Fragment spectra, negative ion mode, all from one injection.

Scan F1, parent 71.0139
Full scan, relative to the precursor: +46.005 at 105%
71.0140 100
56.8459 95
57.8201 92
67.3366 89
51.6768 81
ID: Tentative composition C3H3O2-. Another ion of the same compound would help confirm this. Some main peaks are unassigned, so the spectrum may be mixed. Eluted at 30.2 min. Energy setting: 53.

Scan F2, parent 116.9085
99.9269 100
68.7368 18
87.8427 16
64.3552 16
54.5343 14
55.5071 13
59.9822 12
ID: Likely inorganic or metal-containing ion. This scan alone may not settle the call. The spectrum may be mixed. Eluted at 30.3 min. Energy setting: 53.

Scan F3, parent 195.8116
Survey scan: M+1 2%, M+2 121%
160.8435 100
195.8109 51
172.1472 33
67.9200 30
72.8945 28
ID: Likely inorganic or metal-containing ion. Eluted at 30.4 min. Energy setting: 53.

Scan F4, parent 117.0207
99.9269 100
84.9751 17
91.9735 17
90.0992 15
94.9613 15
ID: Likely inorganic or metal-containing ion. The spectrum may be mixed. Eluted at 30.4 min. Energy setting: 53.

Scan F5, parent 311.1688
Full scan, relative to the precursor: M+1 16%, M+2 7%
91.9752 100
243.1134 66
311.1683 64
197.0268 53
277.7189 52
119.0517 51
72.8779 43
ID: The ion is C17H27O3S-. This scan alone may not settle the call. Some main peaks are unassigned, so the spectrum may be mixed. Eluted at 30.4 min. Energy setting: 53.

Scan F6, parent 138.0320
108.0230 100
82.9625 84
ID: Tentative composition C3H9NO3P-. This scan alone may not settle the call. The spectrum may be mixed. Eluted at 30.4 min. Energy setting: 53.
Chance of each structure for C3H10NO3P [M-H]-: (3-aminopropyl)phosphonic acid, NCCCP(=O)(O)O (19%); something else (81%)

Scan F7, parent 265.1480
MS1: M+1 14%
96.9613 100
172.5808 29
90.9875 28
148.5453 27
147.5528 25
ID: The ion is C12H25O4S-. This scan alone may not settle the call. Some main peaks are unassigned, so the spectrum may be mixed. Eluted at 30.5 min. Energy setting: 53.

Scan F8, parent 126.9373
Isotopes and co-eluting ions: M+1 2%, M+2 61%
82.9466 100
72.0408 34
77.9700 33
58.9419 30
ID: Likely inorganic or metal-containing ion. Eluted at 30.5 min. Energy setting: 53.

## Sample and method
Organism: Rattus norvegicus
MS platform: Thermo Q Exactive Orbitrap
Material: serum
Time: 3 weeks treatment
Health: control (group housed)
Treatment: vehicle (saline)
This injection: chromatography: HILIC; SeQuant ZIC-HILIC (150 x 2.1mm,5um); group: Control
Project: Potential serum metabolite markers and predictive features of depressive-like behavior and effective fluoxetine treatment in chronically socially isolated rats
